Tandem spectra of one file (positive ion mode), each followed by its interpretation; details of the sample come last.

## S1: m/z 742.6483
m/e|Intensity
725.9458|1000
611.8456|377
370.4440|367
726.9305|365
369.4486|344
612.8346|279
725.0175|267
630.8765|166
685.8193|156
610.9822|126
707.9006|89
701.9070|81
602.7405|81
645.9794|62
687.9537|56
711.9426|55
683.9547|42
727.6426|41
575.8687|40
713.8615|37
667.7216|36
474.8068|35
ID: The ion is C51H84NO2+. A better scan would help confirm this. Much of the strong signal is not assigned to this ion. Elutes at 4320 s.

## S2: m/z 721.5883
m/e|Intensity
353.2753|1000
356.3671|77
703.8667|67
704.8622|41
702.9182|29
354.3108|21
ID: Ion formula probably C49H78NaO2+. A better scan would help confirm this. Elutes at 4320 s.

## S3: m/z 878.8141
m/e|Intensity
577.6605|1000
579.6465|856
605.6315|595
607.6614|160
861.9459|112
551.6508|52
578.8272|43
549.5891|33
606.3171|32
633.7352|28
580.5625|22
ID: Likely formula C55H104O6 ([M+NH4]+, ion C55H108NO6+). Likely class: Glycerolipids. A better scan would help confirm this. (p = 0.93). Elutes at 4323 s.

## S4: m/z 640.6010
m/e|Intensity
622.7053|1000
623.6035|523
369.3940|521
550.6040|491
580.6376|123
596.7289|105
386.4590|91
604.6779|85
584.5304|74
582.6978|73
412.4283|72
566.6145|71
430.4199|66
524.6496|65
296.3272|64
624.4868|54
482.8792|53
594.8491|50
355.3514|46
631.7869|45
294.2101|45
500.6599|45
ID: Ion formula probably C43H78NO2+. A better scan would help confirm this. Elutes at 4323 s.

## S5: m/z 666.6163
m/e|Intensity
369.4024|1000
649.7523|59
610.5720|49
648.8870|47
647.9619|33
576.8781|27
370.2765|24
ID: Ion formula probably C45H80NO2+. A better scan would help confirm this. Elutes at 4327 s.

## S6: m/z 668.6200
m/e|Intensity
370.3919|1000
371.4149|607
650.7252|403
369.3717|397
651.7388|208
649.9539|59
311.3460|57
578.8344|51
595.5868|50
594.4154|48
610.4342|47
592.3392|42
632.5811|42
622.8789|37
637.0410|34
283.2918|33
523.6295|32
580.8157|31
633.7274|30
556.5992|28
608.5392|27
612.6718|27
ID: Ion formula probably C41H82NO5+. A better scan would help confirm this. Elutes at 4333 s.

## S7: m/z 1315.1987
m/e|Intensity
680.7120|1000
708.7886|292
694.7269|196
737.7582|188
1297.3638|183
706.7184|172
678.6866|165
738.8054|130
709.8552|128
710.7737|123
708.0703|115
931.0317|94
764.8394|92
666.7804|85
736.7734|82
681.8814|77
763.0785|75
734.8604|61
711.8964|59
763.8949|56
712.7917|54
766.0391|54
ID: Ion formula probably C90H156NO4+. This ion alone may not settle the call. Much of the strong signal is not assigned to this ion. Elutes at 4333 s.

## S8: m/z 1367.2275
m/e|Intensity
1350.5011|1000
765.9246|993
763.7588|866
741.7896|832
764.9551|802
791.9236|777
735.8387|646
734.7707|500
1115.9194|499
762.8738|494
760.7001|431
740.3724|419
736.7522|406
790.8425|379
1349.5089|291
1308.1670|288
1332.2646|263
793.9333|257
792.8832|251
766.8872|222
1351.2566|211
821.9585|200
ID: Ion formula probably C94H160NO4+. This ion alone may not settle the call. Much of the strong signal is not assigned to this ion. Elutes at 4340 s.

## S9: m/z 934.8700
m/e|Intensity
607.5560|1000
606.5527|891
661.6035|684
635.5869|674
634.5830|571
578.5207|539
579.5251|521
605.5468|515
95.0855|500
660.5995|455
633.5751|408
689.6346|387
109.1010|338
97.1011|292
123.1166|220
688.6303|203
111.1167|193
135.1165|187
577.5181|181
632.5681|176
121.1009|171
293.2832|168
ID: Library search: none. No formula scored well. Low-mass fragments fit 111.1167 C8H15+, 97.1011 C7H13+. Elutes at 4343 s.

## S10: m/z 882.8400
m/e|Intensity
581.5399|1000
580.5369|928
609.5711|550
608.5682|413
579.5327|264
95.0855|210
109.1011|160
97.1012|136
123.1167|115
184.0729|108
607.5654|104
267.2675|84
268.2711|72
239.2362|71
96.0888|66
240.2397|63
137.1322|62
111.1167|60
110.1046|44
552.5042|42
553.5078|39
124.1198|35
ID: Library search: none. No formula scored well. Low-mass fragments fit 111.1167 C8H15+, 97.1012 C7H13+. Elutes at 4343 s.

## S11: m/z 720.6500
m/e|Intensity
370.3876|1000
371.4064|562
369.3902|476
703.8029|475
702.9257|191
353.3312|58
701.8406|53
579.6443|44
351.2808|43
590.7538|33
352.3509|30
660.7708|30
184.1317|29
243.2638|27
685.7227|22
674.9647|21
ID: Ion formula probably C45H86NO5+. A better scan would help confirm this. Much of the strong signal is not assigned to this ion. Elutes at 4348 s.

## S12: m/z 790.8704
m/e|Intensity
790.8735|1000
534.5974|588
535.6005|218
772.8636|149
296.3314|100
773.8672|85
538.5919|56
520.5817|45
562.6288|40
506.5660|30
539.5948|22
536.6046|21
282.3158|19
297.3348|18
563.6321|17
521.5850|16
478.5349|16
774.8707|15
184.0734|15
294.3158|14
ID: Assigned ions: 772.8636 C54H110N+, 534.5974 C37H76N+, 296.3314 C20H42N+. Tentatively N,N-dioctadecyloctadecan-1-amine oxide, CCCCCCCCCCCCCCCCCC[N+]([O-])(CCCCCCCCCCCCCCCCCC)CCCCCCCCCCCCCCCCCC or a related isomer (C54H111NO, [M+H]+). (p = 0.60). Elutes at 4348 s.
Possible structures for C54H111NO [M+H]+ (probability): N,N-dioctadecyloctadecan-1-amine oxide, CCCCCCCCCCCCCCCCCC[N+]([O-])(CCCCCCCCCCCCCCCCCC)CCCCCCCCCCCCCCCCCC (0.60) | not listed (0.40)

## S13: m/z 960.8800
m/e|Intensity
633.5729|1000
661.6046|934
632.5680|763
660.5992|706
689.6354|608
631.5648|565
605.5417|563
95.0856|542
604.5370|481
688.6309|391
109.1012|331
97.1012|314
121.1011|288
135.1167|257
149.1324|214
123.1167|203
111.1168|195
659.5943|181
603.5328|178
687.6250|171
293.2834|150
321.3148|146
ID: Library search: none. No formula scored well. Low-mass fragments fit 111.1168 C8H15+, 109.1012 C8H13+, 97.1012 C7H13+, 95.0856 C7H11+. Elutes at 4349 s.

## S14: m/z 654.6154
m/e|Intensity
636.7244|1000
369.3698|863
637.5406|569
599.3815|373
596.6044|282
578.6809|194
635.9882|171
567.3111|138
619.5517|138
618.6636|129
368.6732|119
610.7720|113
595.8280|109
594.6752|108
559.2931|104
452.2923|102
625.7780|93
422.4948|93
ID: Ion formula probably C44H80NO2+. A better scan would help confirm this. Elutes at 4352 s.

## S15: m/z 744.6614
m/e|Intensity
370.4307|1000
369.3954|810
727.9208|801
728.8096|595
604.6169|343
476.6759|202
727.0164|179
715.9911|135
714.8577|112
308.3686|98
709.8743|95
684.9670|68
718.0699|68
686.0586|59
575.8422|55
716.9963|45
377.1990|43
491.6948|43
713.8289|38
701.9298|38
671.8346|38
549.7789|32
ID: Ion formula probably C51H86NO2+. A better scan would help confirm this. Elutes at 4355 s.

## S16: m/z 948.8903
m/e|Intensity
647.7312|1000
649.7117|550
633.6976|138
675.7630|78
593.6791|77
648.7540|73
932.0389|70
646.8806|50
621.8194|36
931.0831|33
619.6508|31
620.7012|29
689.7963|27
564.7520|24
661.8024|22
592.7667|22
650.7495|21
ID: Ion formula probably C60H118NO6+. Likely class: Glycerolipids. A better scan would help confirm this. (p = 0.90). Elutes at 4363 s.

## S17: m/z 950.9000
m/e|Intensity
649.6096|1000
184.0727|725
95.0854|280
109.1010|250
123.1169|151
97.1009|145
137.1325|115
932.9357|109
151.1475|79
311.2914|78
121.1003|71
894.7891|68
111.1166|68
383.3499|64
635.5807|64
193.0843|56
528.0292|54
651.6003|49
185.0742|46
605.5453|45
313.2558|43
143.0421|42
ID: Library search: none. No formula scored well. Low-mass fragments fit 137.1325 C10H17+, 123.1169 C9H15+, 111.1166 C8H15+, 97.1009 C7H13+. Elutes at 4364 s.

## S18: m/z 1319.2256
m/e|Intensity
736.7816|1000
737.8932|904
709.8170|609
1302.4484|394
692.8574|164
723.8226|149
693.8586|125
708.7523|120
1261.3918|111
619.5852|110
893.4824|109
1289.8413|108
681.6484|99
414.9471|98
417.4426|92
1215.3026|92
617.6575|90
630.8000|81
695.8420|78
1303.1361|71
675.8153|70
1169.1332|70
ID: Ion formula probably C90H160NO4+. This ion alone may not settle the call. Much of the strong signal is not assigned to this ion. Elutes at 4367 s.

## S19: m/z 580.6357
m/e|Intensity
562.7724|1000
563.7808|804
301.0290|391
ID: Ion formula probably C39H82NO+. A better scan would help confirm this. Elutes at 4368 s.

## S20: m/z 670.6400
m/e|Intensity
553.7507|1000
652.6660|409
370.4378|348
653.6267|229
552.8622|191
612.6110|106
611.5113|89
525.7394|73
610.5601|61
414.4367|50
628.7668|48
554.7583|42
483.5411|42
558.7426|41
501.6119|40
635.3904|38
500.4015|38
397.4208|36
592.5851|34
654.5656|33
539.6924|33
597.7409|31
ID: Ion formula probably C45H82NO2+. The selected precursor is its M+2 isotope peak. Elutes at 4368 s.

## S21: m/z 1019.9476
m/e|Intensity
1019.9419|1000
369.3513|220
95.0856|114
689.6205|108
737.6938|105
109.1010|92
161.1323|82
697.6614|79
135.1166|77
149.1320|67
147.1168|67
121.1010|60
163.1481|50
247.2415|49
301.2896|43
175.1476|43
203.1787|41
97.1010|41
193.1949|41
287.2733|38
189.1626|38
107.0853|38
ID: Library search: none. No formula scored well. Low-mass fragments fit 97.1010 C7H13+, 95.0856 C7H11+. Elutes at 4372 s.

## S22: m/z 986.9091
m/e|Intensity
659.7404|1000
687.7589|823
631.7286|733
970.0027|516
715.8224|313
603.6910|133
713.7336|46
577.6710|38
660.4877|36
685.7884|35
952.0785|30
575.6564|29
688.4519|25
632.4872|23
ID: Ion formula probably C63H120NO6+. (p = 0.75). Elutes at 4374 s.

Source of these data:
Species: Homo sapiens
MS platform: LTQ Orbitrap Velos
Method: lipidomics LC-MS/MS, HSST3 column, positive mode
Treatment: icMERS-CoV infection
Time: 24 h
Material: primary lung fibroblasts
Title: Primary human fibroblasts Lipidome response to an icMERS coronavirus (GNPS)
